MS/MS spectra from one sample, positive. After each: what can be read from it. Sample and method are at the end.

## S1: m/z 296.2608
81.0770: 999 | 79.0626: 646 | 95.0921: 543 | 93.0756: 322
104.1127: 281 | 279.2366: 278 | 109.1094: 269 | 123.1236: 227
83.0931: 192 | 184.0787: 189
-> Losses from the precursor: NH3 to 279.2366. Observed at 209 s.

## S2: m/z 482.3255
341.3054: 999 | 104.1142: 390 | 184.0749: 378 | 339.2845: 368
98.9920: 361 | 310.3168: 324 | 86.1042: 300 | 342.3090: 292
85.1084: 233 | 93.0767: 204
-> Best ion formula, uncertain: C23H49NO7P+. This ion alone may not settle the call. Observed at 223 s.

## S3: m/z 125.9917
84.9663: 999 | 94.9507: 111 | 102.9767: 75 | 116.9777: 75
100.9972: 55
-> Likely inorganic or metal-containing ion. Observed at 227 s.

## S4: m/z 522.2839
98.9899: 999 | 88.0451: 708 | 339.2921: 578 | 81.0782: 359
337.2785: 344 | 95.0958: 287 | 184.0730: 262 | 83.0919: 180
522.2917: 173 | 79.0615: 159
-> Best ion formula, uncertain: C24H45NO9P+. Observed at 276 s.

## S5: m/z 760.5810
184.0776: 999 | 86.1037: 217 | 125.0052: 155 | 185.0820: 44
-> Likely formula C42H82NO8P ([M+H]+, ion C42H83NO8P+). Likely class: Glycerophospholipids. This scan alone may not settle the call. Observed at 282 s.
Fragment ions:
- 184.0776: C12H10NO+

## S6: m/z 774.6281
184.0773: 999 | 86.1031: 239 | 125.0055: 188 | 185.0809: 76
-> Tentatively the lipid PC O-36:2 (C44H86NO7P, [M+H]+). What was isolated is the M+2 isotope of that ion. Observed at 287 s.

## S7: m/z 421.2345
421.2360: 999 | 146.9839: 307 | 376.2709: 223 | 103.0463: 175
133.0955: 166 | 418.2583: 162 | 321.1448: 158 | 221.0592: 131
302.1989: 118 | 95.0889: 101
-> [M+Na]+ of C18H39O7P; best candidate, uncertain: Tri(butoxyethyl)phosphate, CCCCOCCOP(=O)(OCCOCCCC)OCCOCCCC. Observed at 321 s.

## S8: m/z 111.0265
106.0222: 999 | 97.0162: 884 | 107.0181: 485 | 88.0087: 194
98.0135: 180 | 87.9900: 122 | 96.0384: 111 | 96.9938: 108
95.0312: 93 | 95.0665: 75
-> Best ion formula, uncertain: C6H7S+. Much of the strong signal is not assigned to this ion. Observed at 332 s.

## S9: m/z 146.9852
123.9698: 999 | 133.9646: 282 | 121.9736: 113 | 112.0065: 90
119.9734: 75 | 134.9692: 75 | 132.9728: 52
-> Likely inorganic or metal-containing ion. Observed at 363 s.

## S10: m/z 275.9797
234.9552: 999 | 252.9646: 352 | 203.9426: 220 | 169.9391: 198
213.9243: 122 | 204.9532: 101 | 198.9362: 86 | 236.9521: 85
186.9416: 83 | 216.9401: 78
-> Likely inorganic or metal-containing ion. This scan alone may not settle the call. Observed at 405 s.

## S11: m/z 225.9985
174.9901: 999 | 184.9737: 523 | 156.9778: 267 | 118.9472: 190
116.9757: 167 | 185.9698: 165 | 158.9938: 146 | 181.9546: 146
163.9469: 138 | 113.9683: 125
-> Candidate ion formulas, none certain: C9H8NO2S2+ 0.49. Observed at 409 s.

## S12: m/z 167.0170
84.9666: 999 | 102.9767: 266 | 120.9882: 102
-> Likely inorganic or metal-containing ion. Observed at 413 s.

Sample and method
Species: Mus musculus
Instrument: impact
Sample: material: ear tissue, lesion site or matched center; extract: aqueous (50% methanol); time: 8 weeks post-infection; treatment: uninfected control
Data set: Leishmania major ear infection Apr 2017
